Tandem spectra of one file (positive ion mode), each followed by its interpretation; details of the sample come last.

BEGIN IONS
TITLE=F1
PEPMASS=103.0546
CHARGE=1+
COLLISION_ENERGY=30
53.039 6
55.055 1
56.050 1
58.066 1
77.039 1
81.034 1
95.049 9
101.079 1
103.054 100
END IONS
Composition C8H7+; not identified further. Eluted at 303 s.

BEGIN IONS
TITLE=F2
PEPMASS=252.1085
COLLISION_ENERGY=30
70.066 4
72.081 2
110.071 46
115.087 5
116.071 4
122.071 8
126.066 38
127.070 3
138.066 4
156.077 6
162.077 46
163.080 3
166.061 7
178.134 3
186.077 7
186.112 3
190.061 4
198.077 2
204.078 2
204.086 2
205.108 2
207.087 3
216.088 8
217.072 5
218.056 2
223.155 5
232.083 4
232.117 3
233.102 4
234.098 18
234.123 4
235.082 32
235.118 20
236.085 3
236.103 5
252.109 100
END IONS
Ion C10H14N5O3+, likely [M+H]+ of C10H13N5O3; structure open. Eluted at 302 s.
Peak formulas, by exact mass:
70.066 C4H8N+
72.081 C4H10N+
110.071 C5H8N3+
115.087 C5H11N2O+
116.071 C5H10NO2+
122.071 C6H8N3+
126.066 C5H8N3O+
138.066 C6H8N3O+
156.077 C6H10N3O2+ (C4H4N2O lost)
162.077 C7H8N5+ (C3H6O3 lost)
166.061 C7H8N3O2+ (C3H6N2O lost)
186.077 C9H8N5+ (CH6O3 lost)
190.061 C9H8N3O2+ (CH6N2O lost)
198.077 C10H8N5+ (3 H2O lost)
207.087 C9H11N4O2+ (CH3NO lost)
216.088 C10H10N5O+ (2 H2O lost)
217.072 C10H9N4O2+ (H2O + NH3 lost)
234.098 C10H12N5O2+ (H2O lost)
235.082 C10H11N4O3+ (NH3 lost)
252.109 precursor

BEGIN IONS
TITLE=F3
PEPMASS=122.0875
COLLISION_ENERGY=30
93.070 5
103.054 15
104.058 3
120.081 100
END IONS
Best ion formula, uncertain: C8H10N+. What was isolated is the M+2 isotope of that ion. Eluted at 302 s.

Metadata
Source: Mus musculus gut microbiota
Acquired on: Thermo Q Exactive Orbitrap
Time: 24 h
Dose: 4 g/L
Method: HILIC positive mode
Treatment: 13C-cellulose
Material: culture medium of fecal microbiota
Sample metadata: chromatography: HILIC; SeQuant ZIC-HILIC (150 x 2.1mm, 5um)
Dataset: Analysis of metabolites in gut microbioal culture media and microbial cells
Repository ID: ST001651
